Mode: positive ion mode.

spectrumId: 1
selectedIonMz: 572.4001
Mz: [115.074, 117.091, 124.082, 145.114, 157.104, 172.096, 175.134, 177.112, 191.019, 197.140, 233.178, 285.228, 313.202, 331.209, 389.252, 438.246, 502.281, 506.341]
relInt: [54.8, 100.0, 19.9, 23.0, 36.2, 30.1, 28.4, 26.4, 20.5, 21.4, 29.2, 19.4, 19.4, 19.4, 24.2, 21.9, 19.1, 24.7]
Unknown. Retention time: 7.9 min.

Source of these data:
Species: Bacillus subtilis with Zea mays
Instrument: maXis
Preparation in this study: Rhizosphere extracted with 80% methanol; maXis QTOF, C18 column, positive mode, 5 µL injection.
Method: C18 column, positive mode, maXis
Treatment: Bacillus subtilis inoculation
Extract: 80% methanol
Material: maize rhizosphere
Project: 2015 10 05 BacilliInteractions
Accession: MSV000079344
